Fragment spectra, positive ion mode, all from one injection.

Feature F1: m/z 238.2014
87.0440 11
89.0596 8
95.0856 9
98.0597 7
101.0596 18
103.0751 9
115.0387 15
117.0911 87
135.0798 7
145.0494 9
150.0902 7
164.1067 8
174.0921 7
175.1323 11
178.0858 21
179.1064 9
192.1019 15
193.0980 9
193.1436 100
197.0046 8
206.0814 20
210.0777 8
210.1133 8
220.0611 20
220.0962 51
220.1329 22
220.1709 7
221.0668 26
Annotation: Precursor loses C2H7N to 193.1436. Ion C11H28NO4+, likely [M+NH4]+ of C11H24O4; structure open. A better scan would help confirm this. RT = 205 s

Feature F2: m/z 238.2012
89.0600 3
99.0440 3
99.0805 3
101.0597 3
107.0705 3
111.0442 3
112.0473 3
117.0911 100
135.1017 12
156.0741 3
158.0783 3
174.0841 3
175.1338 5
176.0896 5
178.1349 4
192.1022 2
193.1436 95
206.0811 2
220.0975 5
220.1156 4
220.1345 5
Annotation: Precursor loses C2H7N to 193.1436. Peaks explained: 193.1436 C9H21O4+, 135.1017 C6H15O3+, 117.0911 C6H13O2+. Best ion formula, uncertain: C11H28NO4+. Likely class: Organooxygen compounds. RT = 217 s.
Ranked candidates for C11H24O4 [M+NH4]+: 1-[1-(1-ethoxypropan-2-yloxy)propan-2-yloxy]propan-2-ol, CCOCC(C)OCC(C)OCC(C)O, p=12%; 3-[3-(3-ethoxypropoxy)propoxy]propan-1-ol, CCOCCCOCCCOCCCO, p=5%; other, p=83%

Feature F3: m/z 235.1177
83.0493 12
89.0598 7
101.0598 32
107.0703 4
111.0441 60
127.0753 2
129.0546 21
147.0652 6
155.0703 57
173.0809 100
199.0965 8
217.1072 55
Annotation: Precursor loses H2O to 217.1072. Assigned ions: 173.0809 C8H13O4+, 111.0441 C6H7O2+. Tentatively 6-[2-(2-hydroxyethoxy)ethoxy]-6-oxohexanoic acid, O=C(O)CCCCC(=O)OCCOCCO (C10H18O6, [M+H]+). RT = 217 s.
Ranked candidates for C10H18O6 [M+H]+: 6-[2-(2-hydroxyethoxy)ethoxy]-6-oxohexanoic acid, O=C(O)CCCCC(=O)OCCOCCO, p=53%; bis(2-hydroxyethyl) hexanedioate, O=C(CCCCC(=O)OCCO)OCCO, p=18%; other, p=29%

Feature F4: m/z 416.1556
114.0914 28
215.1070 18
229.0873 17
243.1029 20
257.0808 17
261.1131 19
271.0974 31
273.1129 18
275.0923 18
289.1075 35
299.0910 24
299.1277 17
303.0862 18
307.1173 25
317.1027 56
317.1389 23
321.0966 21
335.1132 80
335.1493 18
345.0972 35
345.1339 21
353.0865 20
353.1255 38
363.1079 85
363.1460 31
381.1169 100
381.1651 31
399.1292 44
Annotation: Precursor loses NH3 to 399.1292. The ion is C18H26NO10+. RT = 192 s

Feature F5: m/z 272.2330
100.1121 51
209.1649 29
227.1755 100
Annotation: Precursor loses C2H7N to 227.1755. Best ion formula, uncertain: C14H30N3O2+. A better scan would help confirm this. RT = 179 s

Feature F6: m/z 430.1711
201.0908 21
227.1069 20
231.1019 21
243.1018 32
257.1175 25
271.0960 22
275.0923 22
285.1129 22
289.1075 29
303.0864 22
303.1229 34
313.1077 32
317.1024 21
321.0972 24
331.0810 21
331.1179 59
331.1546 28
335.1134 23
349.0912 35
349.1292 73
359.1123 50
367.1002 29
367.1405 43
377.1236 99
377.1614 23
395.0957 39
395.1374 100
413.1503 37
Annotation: Fragments: 377.1236 C19H21O8+, 359.1123 C19H19O7+, 349.1292 C18H21O7+, 349.0912 C17H17O8+, 331.1179 C18H19O6+, 303.1229 C17H19O5+. Ion C19H28NO10+, likely [M+NH4]+ of C19H24O10; structure open. RT = 212 s

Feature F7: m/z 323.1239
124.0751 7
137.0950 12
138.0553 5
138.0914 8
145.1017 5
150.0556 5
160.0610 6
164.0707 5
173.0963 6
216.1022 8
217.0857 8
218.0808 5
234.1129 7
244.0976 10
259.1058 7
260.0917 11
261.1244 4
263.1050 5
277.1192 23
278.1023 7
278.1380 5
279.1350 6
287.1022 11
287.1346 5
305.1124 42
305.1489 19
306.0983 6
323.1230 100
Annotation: Precursor loses H2O to 305.1124, 2 H2O to 287.1022, CH3NO to 278.1023, CH2O2 to 277.1192. Fragment formulas: 287.1022 C15H15N2O4+, 277.1192 C14H17N2O4+, 260.0917 C14H14NO4+. The ion is C15H19N2O6+. RT = 178 s

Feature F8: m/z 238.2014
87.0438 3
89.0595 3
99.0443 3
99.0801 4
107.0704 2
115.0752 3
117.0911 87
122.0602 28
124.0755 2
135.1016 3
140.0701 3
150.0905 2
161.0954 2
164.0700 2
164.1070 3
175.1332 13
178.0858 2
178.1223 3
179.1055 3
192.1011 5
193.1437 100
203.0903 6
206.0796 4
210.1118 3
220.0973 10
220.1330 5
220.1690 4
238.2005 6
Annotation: Precursor loses C2H7N to 193.1437. Fragments: 193.1437 C9H21O4+, 175.1332 C9H19O3+, 117.0911 C6H13O2+. Ion C11H28NO4+, likely [M+NH4]+ of C11H24O4; structure open. RT = 211 s

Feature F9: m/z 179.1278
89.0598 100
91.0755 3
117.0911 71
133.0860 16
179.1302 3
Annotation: Precursor loses C2H6O to 133.0860. Main product ions: 133.0860 C6H13O3+, 117.0911 C6H13O2+, 89.0598 C4H9O2+. Tentatively 2-[2-(2-Ethoxyethoxy)ethoxy]ethanol, CCOCCOCCOCCO (C8H18O4, [M+H]+). RT = 184 s.
Ranked candidates for C8H18O4 [M+H]+: 2-[2-(2-Ethoxyethoxy)ethoxy]ethanol, CCOCCOCCOCCO, p=60%; 2-(2-(2-ethoxyethoxy)ethoxy)ethanol, COCCOCCOCCOC, p=10%; other, p=30%

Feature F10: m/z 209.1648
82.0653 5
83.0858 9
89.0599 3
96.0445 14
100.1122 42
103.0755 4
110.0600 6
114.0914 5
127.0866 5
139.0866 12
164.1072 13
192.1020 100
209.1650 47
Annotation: Precursor loses C2H7N to 164.1072. Best ion formula, uncertain: C12H21N2O+. RT = 183 s

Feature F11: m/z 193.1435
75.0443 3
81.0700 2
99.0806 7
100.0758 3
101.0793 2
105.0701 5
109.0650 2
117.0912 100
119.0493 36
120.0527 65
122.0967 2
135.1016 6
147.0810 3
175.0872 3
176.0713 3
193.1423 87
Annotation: Ion C9H21O4+, likely [M+H]+ of C9H20O4; structure open. RT = 198 s

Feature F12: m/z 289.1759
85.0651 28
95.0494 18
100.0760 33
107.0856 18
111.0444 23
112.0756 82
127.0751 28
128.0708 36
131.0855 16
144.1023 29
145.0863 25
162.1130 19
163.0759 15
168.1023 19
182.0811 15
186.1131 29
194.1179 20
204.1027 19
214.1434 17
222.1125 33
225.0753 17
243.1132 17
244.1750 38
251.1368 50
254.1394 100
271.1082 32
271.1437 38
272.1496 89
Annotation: Precursor loses NH3 to 272.1496, H2O + NH3 to 254.1394, C2H5NO2 to 214.1434. Main product ions: 272.1496 C13H22NO5+, 254.1394 C13H20NO4+. Ion C13H25N2O5+, likely [M+NH4]+ of C13H21NO5; structure open. RT = 168 s

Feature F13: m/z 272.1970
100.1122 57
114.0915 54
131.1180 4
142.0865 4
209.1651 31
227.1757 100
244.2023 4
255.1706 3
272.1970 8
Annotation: Precursor loses CH3NO to 227.1757. Ion C13H26N3O3+, likely [M+H]+ of C13H25N3O3; structure open. A better scan would help confirm this. RT = 176 s

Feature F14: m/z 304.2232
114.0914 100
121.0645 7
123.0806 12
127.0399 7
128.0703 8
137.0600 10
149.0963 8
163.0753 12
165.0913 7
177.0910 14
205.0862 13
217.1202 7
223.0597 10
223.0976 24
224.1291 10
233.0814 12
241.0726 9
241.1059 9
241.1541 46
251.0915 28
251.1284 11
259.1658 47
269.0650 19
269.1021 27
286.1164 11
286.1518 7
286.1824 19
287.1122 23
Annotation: Precursor loses C2H7N to 259.1658. Ion C14H30N3O4+, likely [M+NH4]+ of C14H26N2O4; structure open. RT = 178 s

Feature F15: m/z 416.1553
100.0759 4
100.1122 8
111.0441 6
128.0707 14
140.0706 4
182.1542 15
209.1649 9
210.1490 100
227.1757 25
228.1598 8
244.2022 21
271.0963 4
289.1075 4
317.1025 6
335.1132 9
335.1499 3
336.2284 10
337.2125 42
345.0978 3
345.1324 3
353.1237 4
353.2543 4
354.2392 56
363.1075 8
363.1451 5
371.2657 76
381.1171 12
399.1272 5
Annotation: Best ion formula, uncertain: C18H26NO10+. Some main peaks are unassigned, so the spectrum may be mixed. RT = 210 s

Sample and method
Source given for the study: environmental samples
Mass spectrometer: Q Exactive
Setting: coral reef
Material: reef water dissolved organic matter
Data set: Moorea2021 Diel PearlJam Recharge
